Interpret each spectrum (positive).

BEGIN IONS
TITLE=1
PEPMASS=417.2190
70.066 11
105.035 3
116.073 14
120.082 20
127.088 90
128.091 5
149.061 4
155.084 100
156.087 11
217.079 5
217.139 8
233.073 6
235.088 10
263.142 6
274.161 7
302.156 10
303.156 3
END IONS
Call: C21H29N4O5+; most likely C21H28N4O5 as [M+H]+. No structure assigned. Class: Polypeptides. Retention time: 184 s.
Peaks: 70.066 = C4H8N+; 120.082 = C8H10N+; 127.088 = C6H11N2O+; 274.161 = C20H20N+
Ranked candidates for C21H28N4O5 [M+H]+: NCC(=O)N1CCCC1C(=O)NC(Cc1ccccc1)C(=O)N1CCCC1C(=O)O (in silico): 21%; not listed: 79%

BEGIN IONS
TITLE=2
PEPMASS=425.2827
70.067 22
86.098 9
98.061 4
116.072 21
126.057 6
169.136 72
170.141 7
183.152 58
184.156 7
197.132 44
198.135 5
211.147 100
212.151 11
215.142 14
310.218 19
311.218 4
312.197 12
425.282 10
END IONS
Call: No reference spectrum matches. Formula: undetermined. By mass alone: 116.072 C5H10NO2+, 86.098 C5H12N+, 70.067 C4H8N+. Commonly read as 70.067 (proline immonium), though other structures fit. Retention time: 190 s.

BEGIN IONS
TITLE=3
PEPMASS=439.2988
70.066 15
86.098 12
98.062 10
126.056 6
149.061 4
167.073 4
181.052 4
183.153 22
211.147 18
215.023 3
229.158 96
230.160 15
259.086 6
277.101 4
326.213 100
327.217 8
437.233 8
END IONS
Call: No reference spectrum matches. Formula: undetermined. By mass alone: 86.098 C5H12N+, 70.066 C4H8N+. Retention time: 198 s.

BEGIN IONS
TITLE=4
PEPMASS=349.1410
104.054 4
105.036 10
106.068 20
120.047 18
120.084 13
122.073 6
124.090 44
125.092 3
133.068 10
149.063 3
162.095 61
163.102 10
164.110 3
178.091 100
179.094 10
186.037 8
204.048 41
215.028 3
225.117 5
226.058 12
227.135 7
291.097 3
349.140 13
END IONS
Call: Ion formula C20H22NaO4+; adduct and structure open. This ion alone may not settle the call. Much of the strong signal is not assigned to this ion. Retention time: 227 s.

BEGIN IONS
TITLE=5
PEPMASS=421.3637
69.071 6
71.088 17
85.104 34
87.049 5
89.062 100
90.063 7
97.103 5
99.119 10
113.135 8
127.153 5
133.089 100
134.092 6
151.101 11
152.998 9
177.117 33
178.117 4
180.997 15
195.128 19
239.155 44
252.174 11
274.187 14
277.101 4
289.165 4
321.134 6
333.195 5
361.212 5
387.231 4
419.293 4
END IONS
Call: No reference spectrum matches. Formula: undetermined. By mass alone: 97.103 C7H13+, 69.071 C5H9+. Retention time: 442 s.

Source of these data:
Organism or sample type: Homo sapiens
Mass spectrometer: maXis
Preparation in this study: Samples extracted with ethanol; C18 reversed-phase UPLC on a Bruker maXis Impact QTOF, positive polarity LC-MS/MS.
Material: oral cavity swab
Method: C18 RP-UPLC maXis Impact positive mode
Clinical group: healthy late preterm infant
Keywords: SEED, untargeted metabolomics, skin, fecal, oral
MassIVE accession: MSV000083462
